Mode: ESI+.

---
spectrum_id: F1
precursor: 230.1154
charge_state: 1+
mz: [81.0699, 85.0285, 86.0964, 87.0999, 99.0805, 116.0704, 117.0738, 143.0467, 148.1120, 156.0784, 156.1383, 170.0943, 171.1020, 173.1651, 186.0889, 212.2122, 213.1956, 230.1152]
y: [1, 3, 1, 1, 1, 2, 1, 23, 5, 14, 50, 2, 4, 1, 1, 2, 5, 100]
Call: The ion is C12H17NNaO2+. Another ion of the same compound would help confirm this. Retention time: 0.6 min.

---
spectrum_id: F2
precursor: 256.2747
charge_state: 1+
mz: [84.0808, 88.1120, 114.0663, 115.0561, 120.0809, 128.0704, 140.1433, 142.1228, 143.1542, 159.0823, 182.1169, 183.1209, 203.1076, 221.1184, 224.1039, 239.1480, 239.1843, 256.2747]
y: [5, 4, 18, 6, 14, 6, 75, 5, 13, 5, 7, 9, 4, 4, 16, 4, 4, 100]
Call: Best ion formula, uncertain: C15H34N3+. Retention time: 0.5 min.

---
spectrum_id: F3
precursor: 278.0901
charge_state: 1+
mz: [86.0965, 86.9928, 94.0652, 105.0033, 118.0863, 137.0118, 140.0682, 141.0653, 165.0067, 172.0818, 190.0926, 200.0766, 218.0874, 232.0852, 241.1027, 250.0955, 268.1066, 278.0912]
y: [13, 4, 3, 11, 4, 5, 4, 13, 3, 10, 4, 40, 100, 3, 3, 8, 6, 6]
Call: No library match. No formula scored well. By mass alone: 141.0653 C6H9N2O2+, 86.0965 C5H12N+. Retention time: 0.4 min.

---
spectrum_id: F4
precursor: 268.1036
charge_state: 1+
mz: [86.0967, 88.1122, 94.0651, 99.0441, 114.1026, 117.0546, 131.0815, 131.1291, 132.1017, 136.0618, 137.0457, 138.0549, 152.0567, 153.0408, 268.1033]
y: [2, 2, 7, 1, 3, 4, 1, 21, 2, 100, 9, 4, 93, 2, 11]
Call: Fragment formulas: 152.0567 C5H6N5O+, 137.0457 C5H5N4O+, 136.0618 C5H6N5+, 94.0651 C6H8N+. Likely Adenosine, Nc1ncnc2c1ncn2C1OC(CO)C(O)C1O or a close isomer (C10H13N5O4, [M+H]+). Retention time: 0.4 min.
Structure candidates for C10H13N5O4 [M+H]+, most likely first: 40% Adenosine, Nc1ncnc2c1ncn2C1OC(CO)C(O)C1O; 60% not listed

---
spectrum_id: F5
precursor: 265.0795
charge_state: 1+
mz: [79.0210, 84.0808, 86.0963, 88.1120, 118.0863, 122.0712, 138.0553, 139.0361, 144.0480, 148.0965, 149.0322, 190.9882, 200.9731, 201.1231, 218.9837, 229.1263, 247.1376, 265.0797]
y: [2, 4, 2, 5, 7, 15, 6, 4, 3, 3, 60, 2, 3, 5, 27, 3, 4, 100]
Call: [M+Na]+ of C10H14N2O5; best candidate, uncertain: Thymidine, Cc1cn(C2CC(O)C(CO)O2)c(=O)[nH]c1=O. Retention time: 0.5 min.
Structure candidates for C10H14N2O5 [M+Na]+, most likely first: 54% Thymidine, Cc1cn(C2CC(O)C(CO)O2)c(=O)[nH]c1=O; 4% Cc1cn(C2OCC(O)C2CO)c(=O)nc1O; 42% not listed

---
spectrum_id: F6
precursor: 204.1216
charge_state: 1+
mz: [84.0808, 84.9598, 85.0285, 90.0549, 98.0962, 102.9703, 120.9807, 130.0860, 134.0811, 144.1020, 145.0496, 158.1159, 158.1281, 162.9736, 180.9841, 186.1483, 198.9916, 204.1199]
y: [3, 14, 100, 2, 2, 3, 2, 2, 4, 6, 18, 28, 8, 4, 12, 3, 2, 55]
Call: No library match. No formula scored well. Losses from the precursor: CH2O2 to 158.1159. By mass alone: 158.1281 C7H16N3O+, 144.1020 C7H14NO2+, 85.0285 C4H5O2+. Retention time: 0.5 min.

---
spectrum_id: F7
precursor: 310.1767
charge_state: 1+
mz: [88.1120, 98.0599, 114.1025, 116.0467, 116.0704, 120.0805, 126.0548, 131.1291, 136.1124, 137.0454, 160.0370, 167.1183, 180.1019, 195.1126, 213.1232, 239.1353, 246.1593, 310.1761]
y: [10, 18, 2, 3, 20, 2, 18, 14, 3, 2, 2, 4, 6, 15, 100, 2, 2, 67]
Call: Likely Pro-Pro-Pro, O=C(O)C1CCCN1C(=O)C1CCCN1C(=O)C1CCCN1 or a close isomer (C15H23N3O4, [M+H]+). Class: Polypeptides. Retention time: 0.5 min.
Structure candidates for C15H23N3O4 [M+H]+, most likely first: 74% Pro-Pro-Pro, O=C(O)C1CCCN1C(=O)C1CCCN1C(=O)C1CCCN1; 26% not listed

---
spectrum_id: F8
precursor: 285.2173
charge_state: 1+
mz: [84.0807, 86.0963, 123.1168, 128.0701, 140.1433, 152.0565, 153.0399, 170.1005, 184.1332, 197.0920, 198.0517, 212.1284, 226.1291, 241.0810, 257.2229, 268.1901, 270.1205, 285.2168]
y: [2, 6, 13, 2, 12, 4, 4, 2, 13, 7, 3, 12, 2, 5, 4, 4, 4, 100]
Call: Fragment formulas: 184.1332 C10H18NO2+, 123.1168 C9H15+. Best ion formula, uncertain: C15H29N2O3+. Retention time: 0.6 min.

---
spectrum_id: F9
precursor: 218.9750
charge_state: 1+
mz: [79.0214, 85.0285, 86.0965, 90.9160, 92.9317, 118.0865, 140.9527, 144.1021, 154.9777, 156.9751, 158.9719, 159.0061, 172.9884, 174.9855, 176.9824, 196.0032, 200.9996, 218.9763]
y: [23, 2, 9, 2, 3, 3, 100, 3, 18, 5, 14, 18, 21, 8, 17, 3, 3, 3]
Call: Reads as inorganic or metal-containing ion. A better scan would help confirm this. Retention time: 0.3 min.

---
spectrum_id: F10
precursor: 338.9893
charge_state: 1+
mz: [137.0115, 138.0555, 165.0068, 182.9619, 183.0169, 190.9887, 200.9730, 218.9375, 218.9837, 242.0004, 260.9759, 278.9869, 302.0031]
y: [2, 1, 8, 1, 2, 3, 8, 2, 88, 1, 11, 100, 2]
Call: Reads as inorganic or metal-containing ion. Retention time: 0.4 min.

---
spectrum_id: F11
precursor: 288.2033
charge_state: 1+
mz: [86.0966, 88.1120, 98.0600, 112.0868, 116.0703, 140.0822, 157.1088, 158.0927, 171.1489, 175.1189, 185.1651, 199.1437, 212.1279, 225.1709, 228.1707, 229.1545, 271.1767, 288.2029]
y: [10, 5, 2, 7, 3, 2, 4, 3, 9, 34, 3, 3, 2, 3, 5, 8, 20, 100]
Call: Likely isoleucylarginine, CCC(C)C(N)C(=O)NC(CCCN=C(N)N)C(=O)O or a close isomer (C12H25N5O3, [M+H]+). Class: Carboxylic acids and derivatives. Retention time: 0.5 min.
Structure candidates for C12H25N5O3 [M+H]+, most likely first: 24% LR dipeptide, CC(C)CC(N)C(=O)NC(CCCN=C(N)N)C(=O)O; 13% isoleucylarginine, CCC(C)C(N)C(=O)NC(CCCN=C(N)N)C(=O)O; 63% not listed

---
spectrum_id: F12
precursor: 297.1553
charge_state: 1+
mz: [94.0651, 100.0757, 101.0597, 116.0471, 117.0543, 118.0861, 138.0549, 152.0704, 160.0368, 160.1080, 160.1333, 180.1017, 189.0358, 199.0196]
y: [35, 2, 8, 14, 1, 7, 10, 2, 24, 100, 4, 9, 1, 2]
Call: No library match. Formula candidates: C13H21N4O4+, score 0.37. By mass alone: 118.0861 C5H12NO2+, 94.0651 C6H8N+. Retention time: 0.4 min.

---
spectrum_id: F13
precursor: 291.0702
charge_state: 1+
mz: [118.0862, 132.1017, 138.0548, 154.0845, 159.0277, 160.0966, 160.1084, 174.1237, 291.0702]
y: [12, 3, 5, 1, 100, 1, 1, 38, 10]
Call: Likely formula C10H12N4O5 ([M+Na]+, ion C10H12N4NaO5+). Another ion of the same compound would help confirm this. Retention time: 0.4 min.

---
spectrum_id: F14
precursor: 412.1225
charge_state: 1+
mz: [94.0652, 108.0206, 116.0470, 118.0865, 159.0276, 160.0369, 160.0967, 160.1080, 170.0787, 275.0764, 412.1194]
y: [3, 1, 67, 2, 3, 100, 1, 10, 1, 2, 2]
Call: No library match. No formula scored well. Retention time: 0.4 min.

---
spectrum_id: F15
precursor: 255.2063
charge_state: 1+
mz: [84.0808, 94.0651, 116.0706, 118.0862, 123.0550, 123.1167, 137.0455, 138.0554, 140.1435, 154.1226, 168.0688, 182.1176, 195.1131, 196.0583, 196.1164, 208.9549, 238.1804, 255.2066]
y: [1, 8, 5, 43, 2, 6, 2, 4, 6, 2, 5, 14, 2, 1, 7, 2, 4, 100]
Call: The ion is C14H27N2O2+. A better scan would help confirm this. Retention time: 0.5 min.

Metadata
Organism: Tunicata
Mass spectrometer: Q Exactive
Preparation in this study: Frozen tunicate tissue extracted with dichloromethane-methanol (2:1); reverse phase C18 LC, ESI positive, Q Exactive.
Extract: dichloromethane-methanol (2:1)
Material: tunicate tissue
Strain: Didemnum sp 006 RSA SPN Brightorangecrust
Method: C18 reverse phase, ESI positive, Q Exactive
Study: IIN OSU South African Tunicate samples curated
